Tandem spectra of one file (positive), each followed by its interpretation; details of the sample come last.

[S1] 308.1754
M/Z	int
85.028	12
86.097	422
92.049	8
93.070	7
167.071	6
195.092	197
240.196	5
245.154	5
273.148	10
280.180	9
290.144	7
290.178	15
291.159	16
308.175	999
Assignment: Low-mass fragments fit 86.097 C5H12N+. Commonly read as 86.097 (leucine or isoleucine immonium), though other structures fit. No confident formula. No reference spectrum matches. Retention time: 6.9 min.

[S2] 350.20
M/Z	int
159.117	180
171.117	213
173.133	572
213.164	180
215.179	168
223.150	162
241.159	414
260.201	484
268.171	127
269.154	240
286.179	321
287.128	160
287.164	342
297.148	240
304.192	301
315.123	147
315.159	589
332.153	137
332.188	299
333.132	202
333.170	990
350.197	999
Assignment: Low-mass fragments fit 173.133 C13H17+, 171.117 C13H15+, 159.117 C12H15+. No confident formula. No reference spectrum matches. Retention time: 7.0 min.

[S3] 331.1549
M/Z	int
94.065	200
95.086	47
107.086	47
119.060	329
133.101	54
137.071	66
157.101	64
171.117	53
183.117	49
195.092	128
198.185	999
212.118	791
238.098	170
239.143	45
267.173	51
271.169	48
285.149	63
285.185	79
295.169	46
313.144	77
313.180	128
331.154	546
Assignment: Low-mass fragments fit 171.117 C13H15+, 157.101 C12H13+, 137.071 C7H9N2O+, 133.101 C10H13+, 119.060 C7H7N2+, 94.065 C6H8N+. No confident formula. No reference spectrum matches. Retention time: 7.5 min.

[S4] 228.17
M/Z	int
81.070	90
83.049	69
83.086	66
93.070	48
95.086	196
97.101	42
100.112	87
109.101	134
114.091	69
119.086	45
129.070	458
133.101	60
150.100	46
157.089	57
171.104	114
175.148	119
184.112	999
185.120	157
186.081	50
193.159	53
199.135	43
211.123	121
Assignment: Low-mass fragments fit 114.091 C6H12NO+, 109.101 C8H13+, 100.112 C6H14N+, 95.086 C7H11+, 83.086 C6H11+, 83.049 C5H7O+, 81.070 C6H9+. No confident formula. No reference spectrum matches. Retention time: 7.9 min.

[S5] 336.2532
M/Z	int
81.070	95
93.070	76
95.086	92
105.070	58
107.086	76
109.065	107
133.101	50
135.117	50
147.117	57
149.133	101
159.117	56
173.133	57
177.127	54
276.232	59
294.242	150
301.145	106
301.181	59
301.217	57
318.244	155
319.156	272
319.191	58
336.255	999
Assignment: Low-mass fragments fit 173.133 C13H17+, 159.117 C12H15+, 149.133 C11H17+, 147.117 C11H15+, 135.117 C10H15+, 133.101 C10H13+, 109.065 C7H9O+, 107.086 C8H11+, 105.070 C8H9+, 95.086 C7H11+, 93.070 C7H9+, 81.070 C6H9+. No confident formula. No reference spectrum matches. Retention time: 8.0 min.

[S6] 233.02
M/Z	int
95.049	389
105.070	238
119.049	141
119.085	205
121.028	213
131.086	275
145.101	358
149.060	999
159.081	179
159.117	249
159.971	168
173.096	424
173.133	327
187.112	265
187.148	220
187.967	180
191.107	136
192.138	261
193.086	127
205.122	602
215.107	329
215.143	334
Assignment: Low-mass fragments fit 95.049 C6H7O+. No confident formula. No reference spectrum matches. Retention time: 8.0 min.

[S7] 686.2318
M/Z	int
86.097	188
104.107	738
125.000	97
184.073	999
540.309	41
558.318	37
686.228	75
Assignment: Low-mass fragments fit 104.107 C5H14NO+, 86.097 C5H12N+. Commonly read as 104.107 (choline), though other structures fit. No confident formula. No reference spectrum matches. Retention time: 9.1 min.

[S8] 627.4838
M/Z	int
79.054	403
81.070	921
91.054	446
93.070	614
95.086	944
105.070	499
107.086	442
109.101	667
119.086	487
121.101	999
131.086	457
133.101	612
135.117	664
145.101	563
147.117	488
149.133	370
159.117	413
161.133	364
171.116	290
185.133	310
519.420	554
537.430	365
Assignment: Low-mass fragments fit 159.117 C12H15+, 149.133 C11H17+, 147.117 C11H15+, 145.101 C11H13+, 135.117 C10H15+, 133.101 C10H13+, 131.086 C10H11+, 121.101 C9H13+, 119.086 C9H11+, 109.101 C8H13+, 107.086 C8H11+, 105.070 C8H9+, 95.086 C7H11+, 93.070 C7H9+, 91.054 C7H7+, 81.070 C6H9+, 79.054 C6H7+. Commonly read as 91.054 (benzyl or tropylium), though other structures fit. No confident formula. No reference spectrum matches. Retention time: 9.4 min.

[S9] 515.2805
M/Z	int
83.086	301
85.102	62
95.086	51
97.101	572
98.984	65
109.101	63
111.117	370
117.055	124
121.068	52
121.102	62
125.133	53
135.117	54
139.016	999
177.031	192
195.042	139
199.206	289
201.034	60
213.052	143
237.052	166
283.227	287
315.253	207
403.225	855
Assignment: Low-mass fragments fit 135.117 C10H15+, 125.133 C9H17+, 121.102 C9H13+, 117.055 C5H9O3+, 111.117 C8H15+, 109.101 C8H13+, 97.101 C7H13+, 95.086 C7H11+, 85.102 C6H13+, 83.086 C6H11+. No confident formula. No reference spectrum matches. Retention time: 9.5 min.

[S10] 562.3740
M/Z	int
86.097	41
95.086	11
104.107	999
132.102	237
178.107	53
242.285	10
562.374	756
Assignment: Low-mass fragments fit 132.102 C6H14NO2+, 104.107 C5H14NO+. Commonly read as 104.107 (choline), though other structures fit. No confident formula. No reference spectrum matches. Retention time: 10.0 min.

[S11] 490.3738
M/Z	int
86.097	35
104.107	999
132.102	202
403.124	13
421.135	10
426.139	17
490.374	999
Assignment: Low-mass fragments fit 132.102 C6H14NO2+, 104.107 C5H14NO+. Commonly read as 104.107 (choline), though other structures fit. No confident formula. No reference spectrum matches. Retention time: 10.3 min.

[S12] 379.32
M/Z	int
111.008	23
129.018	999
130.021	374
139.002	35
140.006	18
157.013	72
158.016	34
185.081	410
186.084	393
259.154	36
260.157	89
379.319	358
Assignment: Low-mass fragments fit 157.013 C6H5O5+, 129.018 C5H5O4+. No confident formula. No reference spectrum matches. Retention time: 10.5 min.

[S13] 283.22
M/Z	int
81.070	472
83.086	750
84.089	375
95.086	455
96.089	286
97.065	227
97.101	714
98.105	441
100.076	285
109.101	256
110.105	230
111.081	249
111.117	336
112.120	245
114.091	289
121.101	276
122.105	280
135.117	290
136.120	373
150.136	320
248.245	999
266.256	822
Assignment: Low-mass fragments fit 135.117 C10H15+, 121.101 C9H13+, 111.117 C8H15+, 109.101 C8H13+, 97.101 C7H13+, 95.086 C7H11+, 83.086 C6H11+, 81.070 C6H9+. No confident formula. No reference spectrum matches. Retention time: 11.2 min.

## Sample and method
Source given for the study: environmental samples
MS platform: Q Exactive
Study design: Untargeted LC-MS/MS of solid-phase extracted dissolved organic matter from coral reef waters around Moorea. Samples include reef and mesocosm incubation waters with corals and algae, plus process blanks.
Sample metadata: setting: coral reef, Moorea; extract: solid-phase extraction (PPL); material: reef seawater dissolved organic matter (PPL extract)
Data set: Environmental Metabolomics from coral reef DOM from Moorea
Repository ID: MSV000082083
